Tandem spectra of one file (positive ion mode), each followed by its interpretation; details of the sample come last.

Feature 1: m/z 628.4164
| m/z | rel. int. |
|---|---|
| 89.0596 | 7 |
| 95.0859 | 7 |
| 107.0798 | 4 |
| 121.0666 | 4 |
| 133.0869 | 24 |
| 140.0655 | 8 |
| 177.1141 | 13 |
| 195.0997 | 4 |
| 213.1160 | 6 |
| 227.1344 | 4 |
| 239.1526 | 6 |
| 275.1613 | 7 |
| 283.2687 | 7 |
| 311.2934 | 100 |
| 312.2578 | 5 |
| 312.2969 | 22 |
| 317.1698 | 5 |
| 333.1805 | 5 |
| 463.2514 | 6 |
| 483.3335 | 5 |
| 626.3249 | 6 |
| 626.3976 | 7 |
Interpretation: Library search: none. No formula scored well. Low-mass fragments fit 133.0869 C6H13O3+, 95.0859 C7H11+, 89.0596 C4H9O2+. tR 454 s.

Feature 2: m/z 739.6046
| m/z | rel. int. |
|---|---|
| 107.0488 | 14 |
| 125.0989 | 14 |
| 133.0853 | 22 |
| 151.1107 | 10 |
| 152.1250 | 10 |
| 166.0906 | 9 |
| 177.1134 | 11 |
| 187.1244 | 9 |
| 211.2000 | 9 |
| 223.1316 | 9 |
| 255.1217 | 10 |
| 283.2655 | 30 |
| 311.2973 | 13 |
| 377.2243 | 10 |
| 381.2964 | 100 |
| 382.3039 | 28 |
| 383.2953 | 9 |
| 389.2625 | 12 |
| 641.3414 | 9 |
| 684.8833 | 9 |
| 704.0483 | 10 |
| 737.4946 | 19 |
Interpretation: Ion formula probably C42H84NaO8+. The call may need more than this one scan. tR 466 s.
Annotated peaks: 107.0488: C7H7O+; 381.2964: C21H42NaO4+; 383.2953: C26H39O2+

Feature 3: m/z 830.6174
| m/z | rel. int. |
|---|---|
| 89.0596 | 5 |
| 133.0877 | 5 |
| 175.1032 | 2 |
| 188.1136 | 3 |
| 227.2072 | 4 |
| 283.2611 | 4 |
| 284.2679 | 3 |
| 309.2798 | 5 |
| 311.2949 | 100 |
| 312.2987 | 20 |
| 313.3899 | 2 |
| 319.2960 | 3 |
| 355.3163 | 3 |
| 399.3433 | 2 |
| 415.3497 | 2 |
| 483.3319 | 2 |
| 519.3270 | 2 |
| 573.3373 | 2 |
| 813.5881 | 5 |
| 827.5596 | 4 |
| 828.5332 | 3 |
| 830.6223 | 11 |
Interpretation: Likely formula C42H84O14 ([M+NH4]+, ion C42H88NO14+). A better scan would help confirm this. tR 477 s.
Annotated peaks: 89.0596: C4H9O2+; 309.2798: C20H37O2+; 311.2949: C20H39O2+; 830.6223: precursor
Possible structures for C42H84O14 [M+NH4]+ (probability): 40% CCCCCCCCCCCCCCCCCC(=O)OCCOCCOCCOCCOCCOCCOCCOCCOCCOCCOCCOCCO; 3% CC(CCC(C(=O)OCCOCCOCCOCCOCCOCCOCCOCCOCCOCCOCCOCCO)C(C)CC(C)(C)C)CC(C)(C)C; 57% something else

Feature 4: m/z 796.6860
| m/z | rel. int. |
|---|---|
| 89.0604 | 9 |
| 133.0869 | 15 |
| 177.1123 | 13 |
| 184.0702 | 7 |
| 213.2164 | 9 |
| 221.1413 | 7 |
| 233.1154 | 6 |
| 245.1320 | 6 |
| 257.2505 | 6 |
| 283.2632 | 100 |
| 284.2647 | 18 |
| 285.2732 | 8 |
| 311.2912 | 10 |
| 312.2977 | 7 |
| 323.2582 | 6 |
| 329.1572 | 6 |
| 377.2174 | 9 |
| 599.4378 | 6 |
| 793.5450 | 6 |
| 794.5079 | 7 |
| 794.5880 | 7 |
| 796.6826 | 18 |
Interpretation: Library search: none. No formula scored well. Low-mass fragments fit 133.0869 C6H13O3+, 89.0604 C4H9O2+. tR 495 s.

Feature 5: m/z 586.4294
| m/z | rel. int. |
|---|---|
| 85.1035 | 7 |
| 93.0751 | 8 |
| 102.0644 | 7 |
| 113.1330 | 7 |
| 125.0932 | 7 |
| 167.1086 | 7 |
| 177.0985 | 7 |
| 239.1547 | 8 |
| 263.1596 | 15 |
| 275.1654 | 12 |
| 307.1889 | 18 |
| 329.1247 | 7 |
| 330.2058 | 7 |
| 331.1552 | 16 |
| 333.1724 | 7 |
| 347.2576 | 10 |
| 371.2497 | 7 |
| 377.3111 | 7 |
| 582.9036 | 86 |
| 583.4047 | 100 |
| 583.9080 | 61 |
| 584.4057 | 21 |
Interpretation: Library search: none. No formula scored well. Low-mass fragments fit 113.1330 C8H17+. tR 501 s.

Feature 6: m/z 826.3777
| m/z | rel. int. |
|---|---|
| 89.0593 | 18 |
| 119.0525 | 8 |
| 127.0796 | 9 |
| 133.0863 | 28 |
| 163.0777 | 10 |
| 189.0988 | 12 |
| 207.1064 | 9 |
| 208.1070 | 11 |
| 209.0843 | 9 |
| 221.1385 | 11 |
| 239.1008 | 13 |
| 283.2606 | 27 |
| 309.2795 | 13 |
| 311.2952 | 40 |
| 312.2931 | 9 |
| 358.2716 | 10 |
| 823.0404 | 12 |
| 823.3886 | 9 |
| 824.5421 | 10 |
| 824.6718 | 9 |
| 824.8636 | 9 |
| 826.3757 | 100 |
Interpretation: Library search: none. No formula scored well. Low-mass fragments fit 133.0863 C6H13O3+, 89.0593 C4H9O2+. tR 539 s.

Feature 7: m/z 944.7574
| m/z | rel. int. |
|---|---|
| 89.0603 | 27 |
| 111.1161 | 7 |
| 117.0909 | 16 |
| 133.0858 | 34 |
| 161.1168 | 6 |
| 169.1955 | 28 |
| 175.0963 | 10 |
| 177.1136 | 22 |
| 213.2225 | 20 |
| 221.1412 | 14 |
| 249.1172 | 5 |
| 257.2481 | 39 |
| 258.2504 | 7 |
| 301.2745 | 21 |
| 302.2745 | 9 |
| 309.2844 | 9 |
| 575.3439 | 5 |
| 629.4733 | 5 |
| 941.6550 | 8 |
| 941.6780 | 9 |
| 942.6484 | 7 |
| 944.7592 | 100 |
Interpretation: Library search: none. No formula scored well. Low-mass fragments fit 169.1955 C12H25+, 111.1161 C8H15+, 89.0603 C4H9O2+. tR 559 s.

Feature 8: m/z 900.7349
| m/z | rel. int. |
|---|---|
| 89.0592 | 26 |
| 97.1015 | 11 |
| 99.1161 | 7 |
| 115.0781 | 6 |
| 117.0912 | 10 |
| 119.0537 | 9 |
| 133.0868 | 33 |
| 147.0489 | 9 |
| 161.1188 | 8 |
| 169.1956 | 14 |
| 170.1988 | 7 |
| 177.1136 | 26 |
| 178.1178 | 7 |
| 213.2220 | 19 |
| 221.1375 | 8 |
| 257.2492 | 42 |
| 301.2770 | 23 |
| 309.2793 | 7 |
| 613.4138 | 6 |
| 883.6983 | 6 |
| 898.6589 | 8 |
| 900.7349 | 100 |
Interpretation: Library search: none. No formula scored well. Low-mass fragments fit 169.1956 C12H25+, 133.0868 C6H13O3+, 99.1161 C7H15+, 97.1015 C7H13+, 89.0592 C4H9O2+. tR 562 s.

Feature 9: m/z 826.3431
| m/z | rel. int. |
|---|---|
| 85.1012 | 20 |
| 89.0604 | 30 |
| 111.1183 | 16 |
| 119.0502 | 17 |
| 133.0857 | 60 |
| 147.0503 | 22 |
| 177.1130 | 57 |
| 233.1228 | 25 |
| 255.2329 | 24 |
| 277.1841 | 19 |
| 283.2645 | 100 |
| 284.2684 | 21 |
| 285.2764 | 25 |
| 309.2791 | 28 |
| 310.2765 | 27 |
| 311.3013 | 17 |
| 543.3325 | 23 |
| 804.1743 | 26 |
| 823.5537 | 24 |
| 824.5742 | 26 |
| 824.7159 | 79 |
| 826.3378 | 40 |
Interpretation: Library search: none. No formula scored well. Low-mass fragments fit 89.0604 C4H9O2+, 85.1012 C6H13+. tR 575 s.

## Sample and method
Sample origin: Homo sapiens
Mass spectrometer: maXis
Sample metadata: clinical group: transplant recipients, chronic illness; method: reverse phase C18, ESI positive, maXis Impact HD; time: clinic visit; extract: methanol 100%; side: Right; material: hand skin swab; treatment: immunosuppressant therapy after organ transplant
Project: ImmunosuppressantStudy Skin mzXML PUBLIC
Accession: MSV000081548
